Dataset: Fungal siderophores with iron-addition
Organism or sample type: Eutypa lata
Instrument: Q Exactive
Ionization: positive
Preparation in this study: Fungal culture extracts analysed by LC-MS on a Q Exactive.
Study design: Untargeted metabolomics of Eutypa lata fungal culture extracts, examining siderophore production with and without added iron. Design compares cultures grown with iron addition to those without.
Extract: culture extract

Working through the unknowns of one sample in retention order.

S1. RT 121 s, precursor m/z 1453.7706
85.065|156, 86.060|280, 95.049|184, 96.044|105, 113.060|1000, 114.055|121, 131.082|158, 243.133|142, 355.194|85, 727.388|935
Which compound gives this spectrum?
Tentatively desferricoprogen B, CC(=CC(=O)N(O)CCCC(N)C(=O)OCCC(C)=CC(=O)N(O)CCCC1N=C(O)C(CCCN(O)C(=O)C=C(C)CCO)N=C1O)CCO or a related isomer (C33H54N6O12, [2M+H]+). Class: Carboxylic acids and derivatives. This ion alone may not settle the call. Estimated probability 0.58.

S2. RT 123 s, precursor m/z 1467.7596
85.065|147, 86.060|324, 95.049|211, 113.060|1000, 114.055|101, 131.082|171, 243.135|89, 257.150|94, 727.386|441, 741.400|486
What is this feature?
Fragments with one fitting formula: 131.082 C5H11N2O2+, 113.060 C6H9O2+, 95.049 C6H7O+, 86.060 C4H8NO+, 85.065 C5H9O+.

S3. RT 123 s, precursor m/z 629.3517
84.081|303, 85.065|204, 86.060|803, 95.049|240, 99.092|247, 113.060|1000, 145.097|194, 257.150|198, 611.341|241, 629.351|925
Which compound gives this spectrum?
Candidate ion formulas, none certain: C37H46FN4O4+ (97% of fragment height); C28H49N6O10+ (100% of fragment height). If right, neutral C37H45FN4O4, [M+H]+. Precursor loses H2O to 611.341. Fragments with one fitting formula: 113.060 C6H9O2+, 99.092 C5H11N2+, 95.049 C6H7O+, 86.060 C4H8NO+, 84.081 C5H10N+.

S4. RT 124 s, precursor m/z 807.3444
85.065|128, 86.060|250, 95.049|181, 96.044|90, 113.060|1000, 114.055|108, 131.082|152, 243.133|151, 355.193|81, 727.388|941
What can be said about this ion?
C33H55N6O15S+; most likely C33H54N6O15S as [M+H]+. No structure assigned. Class: Carboxylic acids and derivatives. Estimated probability 0.86.

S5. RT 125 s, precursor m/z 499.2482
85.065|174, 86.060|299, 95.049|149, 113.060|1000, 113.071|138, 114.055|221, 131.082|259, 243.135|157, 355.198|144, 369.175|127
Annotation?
Fragments with one fitting formula: 131.082 C5H11N2O2+, 114.055 C5H8NO2+, 113.060 C6H9O2+, 86.060 C4H8NO+, 85.065 C5H9O+.

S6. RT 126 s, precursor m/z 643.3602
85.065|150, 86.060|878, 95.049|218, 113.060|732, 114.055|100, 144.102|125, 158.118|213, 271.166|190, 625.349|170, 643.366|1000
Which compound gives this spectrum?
Candidate ion formulas, none certain: C35H51N2O9+ (96% of fragment height). If right, neutral C35H50N2O9, [M+H]+. Precursor loses H2O to 625.349. Fragments with one fitting formula: 158.118 C8H16NO2+, 113.060 C6H9O2+, 95.049 C6H7O+, 86.060 C4H8NO+, 85.065 C5H9O+.

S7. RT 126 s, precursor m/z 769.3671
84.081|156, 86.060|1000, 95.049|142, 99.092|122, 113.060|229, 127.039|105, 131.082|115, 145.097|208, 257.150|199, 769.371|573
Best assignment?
Fragments with one fitting formula: 145.097 C6H13N2O2+, 113.060 C6H9O2+, 95.049 C6H7O+, 86.060 C4H8NO+, 84.081 C5H10N+.

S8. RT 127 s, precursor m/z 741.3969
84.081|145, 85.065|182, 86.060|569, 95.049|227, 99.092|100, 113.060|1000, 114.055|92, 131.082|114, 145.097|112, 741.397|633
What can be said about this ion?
Candidate ion formulas, none certain: C40H57N2O11+ (96% of fragment height). Fragments with one fitting formula: 113.060 C6H9O2+, 95.049 C6H7O+, 86.060 C4H8NO+, 85.065 C5H9O+, 84.081 C5H10N+.
